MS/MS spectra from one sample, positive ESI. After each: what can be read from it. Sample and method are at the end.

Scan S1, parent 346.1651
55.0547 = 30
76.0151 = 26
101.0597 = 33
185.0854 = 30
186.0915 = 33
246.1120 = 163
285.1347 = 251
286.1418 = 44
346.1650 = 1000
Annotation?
Tentative composition C19H24NO5+. A better scan would help confirm this. Retention 1.0 min.

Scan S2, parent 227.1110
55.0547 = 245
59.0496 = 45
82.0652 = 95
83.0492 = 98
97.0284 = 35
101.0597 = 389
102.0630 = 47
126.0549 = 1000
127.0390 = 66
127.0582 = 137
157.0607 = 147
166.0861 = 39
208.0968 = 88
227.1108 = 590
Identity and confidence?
C11H16NO4+; most likely C11H15NO4 as [M+H]+. No structure assigned. What was isolated is the M+1 isotope of that ion. (p = 0.89). Retention 0.7 min.

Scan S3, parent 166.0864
84.9598 = 327
102.9703 = 56
103.0542 = 49 C8H7+
120.0808 = 1000 C8H10N+ phenylalanine immonium
121.0842 = 44
131.0494 = 37
142.9668 = 224
148.1117 = 68
166.0863 = 85 precursor
Identity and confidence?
[M+H]+ of C9H11NO2, probably Phenylalanine, NC(Cc1ccccc1)C(=O)O. A better scan would help confirm this. (p = 0.81). Retention 0.7 min.
Ranked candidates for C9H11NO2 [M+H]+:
  81% Phenylalanine, NC(Cc1ccccc1)C(=O)O
  19% something else

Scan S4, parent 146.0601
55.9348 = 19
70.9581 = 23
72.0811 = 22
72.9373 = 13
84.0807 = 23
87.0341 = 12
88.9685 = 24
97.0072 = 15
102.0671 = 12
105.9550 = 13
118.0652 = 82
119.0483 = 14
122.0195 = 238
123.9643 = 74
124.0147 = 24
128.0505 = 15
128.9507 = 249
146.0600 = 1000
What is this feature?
The ion is C9H8NO+. Retention 1.2 min.

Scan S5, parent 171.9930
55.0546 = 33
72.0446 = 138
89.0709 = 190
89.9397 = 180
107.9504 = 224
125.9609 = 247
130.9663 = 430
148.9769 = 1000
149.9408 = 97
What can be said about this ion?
Likely inorganic or metal-containing ion. (p = 0.80). Retention 0.9 min.

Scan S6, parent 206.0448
56.0014 = 53
65.9169 = 53
69.0649 = 52
80.9725 = 58
108.0443 = 1000 C6H6NO+
112.0503 = 133
116.0531 = 63
129.0430 = 71
178.0501 = 123 C9H8NO3+
206.0455 = 145 precursor
What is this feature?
The ion is C10H8NO4+. A better scan would help confirm this. (p = 0.97). Retention 0.6 min.

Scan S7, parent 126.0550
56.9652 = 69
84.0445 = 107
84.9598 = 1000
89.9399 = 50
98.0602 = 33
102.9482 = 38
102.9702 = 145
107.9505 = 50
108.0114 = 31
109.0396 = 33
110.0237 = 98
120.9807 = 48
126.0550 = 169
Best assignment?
The ion is C6H8NO2+. A better scan would help confirm this. Some main peaks are unassigned, so the spectrum may be mixed. Retention 0.7 min.

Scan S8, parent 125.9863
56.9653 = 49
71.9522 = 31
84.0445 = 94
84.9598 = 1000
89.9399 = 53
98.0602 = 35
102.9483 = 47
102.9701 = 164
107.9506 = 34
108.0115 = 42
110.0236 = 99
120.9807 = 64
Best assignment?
Reads as calcium adduct ion (CaC3H4NO2+). (p = 0.65). Retention 0.7 min.

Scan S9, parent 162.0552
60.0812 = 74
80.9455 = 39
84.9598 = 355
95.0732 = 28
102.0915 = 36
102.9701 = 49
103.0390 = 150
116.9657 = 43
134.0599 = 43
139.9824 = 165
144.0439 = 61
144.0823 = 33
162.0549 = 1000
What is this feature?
The ion is C9H8NO2+. Retention 0.7 min.

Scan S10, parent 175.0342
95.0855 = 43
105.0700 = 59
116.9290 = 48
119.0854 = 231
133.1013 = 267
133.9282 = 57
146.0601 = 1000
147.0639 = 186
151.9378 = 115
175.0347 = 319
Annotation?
Unknown. Retention 1.2 min.

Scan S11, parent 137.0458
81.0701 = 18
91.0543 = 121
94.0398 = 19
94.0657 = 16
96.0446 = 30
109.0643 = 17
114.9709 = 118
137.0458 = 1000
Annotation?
C5H5N4O+; most likely C5H4N4O as [M+H]+. No structure assigned. Retention 1.0 min.

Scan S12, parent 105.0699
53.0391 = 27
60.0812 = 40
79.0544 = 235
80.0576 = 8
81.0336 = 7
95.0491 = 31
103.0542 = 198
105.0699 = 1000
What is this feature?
The ion is C8H9+. Possibly formed in the source. Retention 0.6 min.

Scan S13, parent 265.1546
57.9434 = 44
105.0698 = 260 C8H9+
123.8612 = 68
134.0956 = 78 C9H12N+
165.1025 = 219 C9H13N2O+
182.1300 = 65
225.8869 = 69
265.1541 = 1000 precursor
What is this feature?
Tentative composition C14H21N2O3+. (p = 0.76). Retention 0.8 min.

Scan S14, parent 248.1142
64.0891 = 33
84.9598 = 52
192.9102 = 89
224.9274 = 42
230.1039 = 221 C11H12N5O+
248.1141 = 1000 precursor
Which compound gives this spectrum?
C11H14N5O2+; most likely C11H13N5O2 as [M+H]+. No structure assigned. A better scan would help confirm this. (p = 0.71). Retention 0.8 min.

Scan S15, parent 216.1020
93.0698 = 44 C7H9+
96.0443 = 238 C5H6NO+
121.0648 = 1000 C8H9O+
122.0681 = 35
157.0262 = 169
170.1537 = 225
216.1018 = 144 precursor
Identity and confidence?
C13H14NO2+; most likely C13H13NO2 as [M+H]+. No structure assigned. (p = 0.80). Retention 0.9 min.

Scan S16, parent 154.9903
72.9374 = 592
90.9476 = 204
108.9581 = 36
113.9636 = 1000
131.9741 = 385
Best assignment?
Likely inorganic or metal-containing ion. (p = 0.80). Retention 0.6 min.

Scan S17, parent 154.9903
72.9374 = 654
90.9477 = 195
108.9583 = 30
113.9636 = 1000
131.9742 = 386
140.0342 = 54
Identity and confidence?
Likely inorganic or metal-containing ion. (p = 0.80). Retention 1.0 min.

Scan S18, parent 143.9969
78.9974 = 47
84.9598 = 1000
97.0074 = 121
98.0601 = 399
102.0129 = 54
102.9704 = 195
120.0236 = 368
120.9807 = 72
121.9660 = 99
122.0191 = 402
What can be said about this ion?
Likely inorganic or metal-containing ion. A better scan would help confirm this. (p = 0.78). Retention 1.1 min.

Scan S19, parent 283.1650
53.0390 = 21 C4H5+
55.0548 = 42 C4H7+
57.9109 = 23
80.9488 = 24
83.0604 = 173 C4H7N2+
92.0042 = 21
101.0596 = 37 C5H9O2+
129.0916 = 21 C7H13O2+
141.1563 = 21
183.1125 = 207 C9H15N2O2+
223.2830 = 23
283.1649 = 1000 precursor
Identity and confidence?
Tentative composition C14H23N2O4+. (p = 0.62). Retention 1.0 min.
Ranked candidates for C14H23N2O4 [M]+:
  16% Cc1n(CCCCC(=O)O)cc[n+]1CCCCC(=O)O (in silico)
  84% something else

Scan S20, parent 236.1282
105.0699 = 945 C8H9+
106.0730 = 30
134.0965 = 109 C9H12N+
137.1072 = 43
150.0666 = 45
190.1222 = 43 C12H16NO+
218.0927 = 293
218.1176 = 97 C13H16NO2+
236.1282 = 1000 precursor
What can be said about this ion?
C13H18NO3+; most likely C13H17NO3 as [M+H]+. No structure assigned. (p = 0.71). Retention 1.0 min.

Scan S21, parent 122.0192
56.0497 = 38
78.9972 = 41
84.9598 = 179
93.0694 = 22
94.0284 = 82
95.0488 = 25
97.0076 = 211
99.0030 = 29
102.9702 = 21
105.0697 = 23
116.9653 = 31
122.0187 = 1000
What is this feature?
No annotation. Retention 1.0 min.

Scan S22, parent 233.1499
56.0499 = 47 C3H6N+
58.0656 = 45 C3H8N+
74.0603 = 1000 C3H8NO+
84.0808 = 44 C5H10N+
85.0285 = 94 C4H5O2+
86.0964 = 175 C5H12N+
96.0443 = 101 C5H6NO+
132.1020 = 303 C6H14NO2+
137.0597 = 116 C8H9O2+
187.1442 = 157 C9H19N2O2+
233.1480 = 52 precursor
Identity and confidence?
C10H21N2O4+; most likely C10H20N2O4 as [M+H]+. No structure assigned. Likely class: Carboxylic acids and derivatives. (p = 0.96). Retention 0.6 min.
Ranked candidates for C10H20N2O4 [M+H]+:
  30% Threonylleucine, CC(C)CC(NC(=O)C(N)C(C)O)C(=O)O
  10% Thr-Ile, CCC(C)C(NC(=O)C(N)C(C)O)C(=O)O
  60% something else

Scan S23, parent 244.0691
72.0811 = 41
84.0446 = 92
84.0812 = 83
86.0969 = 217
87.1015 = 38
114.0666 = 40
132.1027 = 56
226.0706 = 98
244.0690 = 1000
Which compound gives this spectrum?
The ion is C10H11N3NaO3+. This ion alone may not settle the call. Retention 0.7 min.

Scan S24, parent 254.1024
55.0548 = 233 C4H7+
101.0597 = 313 C5H9O2+
105.0699 = 459 C8H9+
112.0394 = 109 C5H6NO2+
140.0341 = 883 C6H6NO3+
141.0380 = 30
154.0497 = 1000 C7H8NO3+
160.0764 = 38
236.1279 = 599
254.1033 = 55 precursor
Identity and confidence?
C12H16NO5+; most likely C12H15NO5 as [M+H]+. No structure assigned. (p = 0.81). Retention 1.0 min.

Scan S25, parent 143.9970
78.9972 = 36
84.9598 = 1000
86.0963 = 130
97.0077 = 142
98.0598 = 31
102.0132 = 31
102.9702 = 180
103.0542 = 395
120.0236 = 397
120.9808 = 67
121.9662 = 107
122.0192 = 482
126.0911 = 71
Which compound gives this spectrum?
Likely inorganic or metal-containing ion. A better scan would help confirm this. (p = 0.78). Retention 0.7 min.

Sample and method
Organism or sample type: Rattus
MS platform: Q Exactive
Preparation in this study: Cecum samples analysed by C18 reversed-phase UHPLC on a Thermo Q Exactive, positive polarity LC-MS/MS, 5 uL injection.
Material: cecum
Method: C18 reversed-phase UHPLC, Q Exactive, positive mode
Title: SEED - Rat Cecum
Repository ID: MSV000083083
